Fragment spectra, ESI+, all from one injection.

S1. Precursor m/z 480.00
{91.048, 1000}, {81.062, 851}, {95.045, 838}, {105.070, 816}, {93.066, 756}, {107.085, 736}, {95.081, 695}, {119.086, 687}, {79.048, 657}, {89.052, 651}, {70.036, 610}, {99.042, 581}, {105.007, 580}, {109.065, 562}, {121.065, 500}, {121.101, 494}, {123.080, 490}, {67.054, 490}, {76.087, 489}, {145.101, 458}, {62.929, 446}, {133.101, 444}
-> Likely inorganic or metal-containing ion. A better scan would help confirm this. Estimated probability 0.78. RT = 8.1 min

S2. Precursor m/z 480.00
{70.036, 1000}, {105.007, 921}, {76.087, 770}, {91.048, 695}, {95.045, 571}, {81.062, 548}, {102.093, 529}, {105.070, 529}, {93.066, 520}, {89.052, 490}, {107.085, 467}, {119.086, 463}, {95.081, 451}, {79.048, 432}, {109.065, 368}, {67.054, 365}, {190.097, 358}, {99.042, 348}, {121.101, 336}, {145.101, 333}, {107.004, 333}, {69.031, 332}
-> Likely inorganic or metal-containing ion. A better scan would help confirm this. Estimated probability 0.78. RT = 8.1 min

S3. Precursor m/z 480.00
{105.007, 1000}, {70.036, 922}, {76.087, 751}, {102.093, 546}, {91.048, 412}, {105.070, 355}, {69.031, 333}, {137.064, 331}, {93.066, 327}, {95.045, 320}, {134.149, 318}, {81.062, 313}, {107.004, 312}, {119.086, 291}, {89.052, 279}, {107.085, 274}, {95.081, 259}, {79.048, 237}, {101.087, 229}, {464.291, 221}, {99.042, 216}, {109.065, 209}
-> Likely inorganic or metal-containing ion. A better scan would help confirm this. Estimated probability 0.78. RT = 8.1 min

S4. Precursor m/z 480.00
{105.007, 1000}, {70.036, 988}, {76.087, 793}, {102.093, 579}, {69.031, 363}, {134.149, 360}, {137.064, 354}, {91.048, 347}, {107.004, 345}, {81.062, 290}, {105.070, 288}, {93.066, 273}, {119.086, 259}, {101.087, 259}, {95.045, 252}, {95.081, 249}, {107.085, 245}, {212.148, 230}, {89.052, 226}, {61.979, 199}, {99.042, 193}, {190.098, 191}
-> Likely inorganic or metal-containing ion. A better scan would help confirm this. Estimated probability 0.78. RT = 8.1 min

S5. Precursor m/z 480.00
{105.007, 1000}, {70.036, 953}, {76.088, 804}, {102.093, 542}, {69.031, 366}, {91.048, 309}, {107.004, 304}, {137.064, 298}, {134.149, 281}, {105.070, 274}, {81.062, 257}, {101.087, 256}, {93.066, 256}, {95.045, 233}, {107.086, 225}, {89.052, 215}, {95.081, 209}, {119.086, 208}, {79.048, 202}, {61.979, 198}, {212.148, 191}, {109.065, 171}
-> Likely inorganic or metal-containing ion. A better scan would help confirm this. Estimated probability 0.78. RT = 8.1 min

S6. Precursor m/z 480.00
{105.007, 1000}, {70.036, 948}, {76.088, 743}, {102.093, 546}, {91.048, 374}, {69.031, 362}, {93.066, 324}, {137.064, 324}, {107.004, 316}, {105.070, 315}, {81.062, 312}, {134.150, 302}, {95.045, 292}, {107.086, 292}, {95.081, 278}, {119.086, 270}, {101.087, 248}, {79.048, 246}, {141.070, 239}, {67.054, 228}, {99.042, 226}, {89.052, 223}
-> Likely inorganic or metal-containing ion. A better scan would help confirm this. Estimated probability 0.78. RT = 8.1 min

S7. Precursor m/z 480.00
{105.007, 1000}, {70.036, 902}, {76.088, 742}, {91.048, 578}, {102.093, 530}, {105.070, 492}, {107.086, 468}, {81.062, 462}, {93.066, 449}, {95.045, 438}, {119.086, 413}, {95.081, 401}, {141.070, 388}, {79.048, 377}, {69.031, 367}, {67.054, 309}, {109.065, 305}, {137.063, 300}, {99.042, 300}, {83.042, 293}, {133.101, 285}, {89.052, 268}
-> Likely inorganic or metal-containing ion. A better scan would help confirm this. Estimated probability 0.78. RT = 8.2 min

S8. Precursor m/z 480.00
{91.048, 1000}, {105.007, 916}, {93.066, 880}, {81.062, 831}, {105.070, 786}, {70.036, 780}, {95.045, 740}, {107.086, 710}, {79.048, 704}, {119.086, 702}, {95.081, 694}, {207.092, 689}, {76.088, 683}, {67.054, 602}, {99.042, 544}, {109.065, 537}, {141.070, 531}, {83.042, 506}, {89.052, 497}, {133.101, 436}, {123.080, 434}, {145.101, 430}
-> Likely inorganic or metal-containing ion. A better scan would help confirm this. Estimated probability 0.78. RT = 8.2 min

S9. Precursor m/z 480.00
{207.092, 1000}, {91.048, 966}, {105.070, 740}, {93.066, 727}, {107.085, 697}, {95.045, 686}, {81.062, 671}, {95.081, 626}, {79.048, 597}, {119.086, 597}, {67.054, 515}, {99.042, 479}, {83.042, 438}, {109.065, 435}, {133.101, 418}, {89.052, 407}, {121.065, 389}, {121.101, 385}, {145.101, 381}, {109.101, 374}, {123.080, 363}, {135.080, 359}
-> Likely inorganic or metal-containing ion. A better scan would help confirm this. Estimated probability 0.78. RT = 8.2 min

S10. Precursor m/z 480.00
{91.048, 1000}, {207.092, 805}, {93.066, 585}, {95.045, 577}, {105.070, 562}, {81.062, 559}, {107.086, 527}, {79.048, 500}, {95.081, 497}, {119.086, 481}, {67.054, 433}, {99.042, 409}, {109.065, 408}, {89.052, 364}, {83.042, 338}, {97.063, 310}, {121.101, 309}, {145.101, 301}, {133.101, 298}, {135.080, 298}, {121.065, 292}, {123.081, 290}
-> Likely inorganic or metal-containing ion. A better scan would help confirm this. Estimated probability 0.78. RT = 8.2 min

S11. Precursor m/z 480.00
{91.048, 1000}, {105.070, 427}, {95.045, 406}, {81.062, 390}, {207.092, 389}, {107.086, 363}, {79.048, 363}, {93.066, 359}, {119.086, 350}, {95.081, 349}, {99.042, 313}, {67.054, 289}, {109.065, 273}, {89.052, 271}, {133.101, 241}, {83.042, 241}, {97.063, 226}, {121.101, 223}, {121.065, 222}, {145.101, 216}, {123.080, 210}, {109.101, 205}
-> Likely inorganic or metal-containing ion. A better scan would help confirm this. Estimated probability 0.78. RT = 8.2 min

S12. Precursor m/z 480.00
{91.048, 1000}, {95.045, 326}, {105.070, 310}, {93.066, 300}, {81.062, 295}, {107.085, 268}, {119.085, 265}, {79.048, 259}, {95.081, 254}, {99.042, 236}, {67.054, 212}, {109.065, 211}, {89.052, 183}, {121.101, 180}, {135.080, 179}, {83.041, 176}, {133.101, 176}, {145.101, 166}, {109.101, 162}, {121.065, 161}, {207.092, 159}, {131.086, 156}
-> Likely inorganic or metal-containing ion. A better scan would help confirm this. Estimated probability 0.78. RT = 8.2 min

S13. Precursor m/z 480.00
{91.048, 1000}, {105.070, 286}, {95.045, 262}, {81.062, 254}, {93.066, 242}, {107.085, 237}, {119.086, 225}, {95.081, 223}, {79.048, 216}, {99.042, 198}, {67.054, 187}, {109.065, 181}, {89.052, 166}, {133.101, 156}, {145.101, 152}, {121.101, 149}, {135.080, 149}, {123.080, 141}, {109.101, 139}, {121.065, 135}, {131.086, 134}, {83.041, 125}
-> Likely inorganic or metal-containing ion. A better scan would help confirm this. Estimated probability 0.78. RT = 8.2 min

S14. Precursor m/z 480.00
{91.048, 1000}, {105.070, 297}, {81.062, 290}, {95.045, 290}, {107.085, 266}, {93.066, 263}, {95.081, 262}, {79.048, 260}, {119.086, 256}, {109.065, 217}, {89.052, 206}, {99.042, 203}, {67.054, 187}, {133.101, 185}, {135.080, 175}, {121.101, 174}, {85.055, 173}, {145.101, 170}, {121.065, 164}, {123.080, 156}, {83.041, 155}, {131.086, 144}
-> Likely inorganic or metal-containing ion. A better scan would help confirm this. Estimated probability 0.78. RT = 8.2 min

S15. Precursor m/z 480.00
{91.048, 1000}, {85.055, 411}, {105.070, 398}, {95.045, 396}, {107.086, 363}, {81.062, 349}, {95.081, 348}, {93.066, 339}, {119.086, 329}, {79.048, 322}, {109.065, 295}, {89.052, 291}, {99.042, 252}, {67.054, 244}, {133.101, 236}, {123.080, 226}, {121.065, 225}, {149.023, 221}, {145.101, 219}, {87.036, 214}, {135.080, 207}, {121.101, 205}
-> Likely inorganic or metal-containing ion. A better scan would help confirm this. Estimated probability 0.78. RT = 8.2 min

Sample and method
Organism listed for the study: Water
Study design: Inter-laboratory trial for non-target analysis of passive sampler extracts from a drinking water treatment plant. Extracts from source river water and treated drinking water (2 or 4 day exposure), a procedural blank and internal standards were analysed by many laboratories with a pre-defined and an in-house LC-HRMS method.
Material: river water passive sampler extract
Method: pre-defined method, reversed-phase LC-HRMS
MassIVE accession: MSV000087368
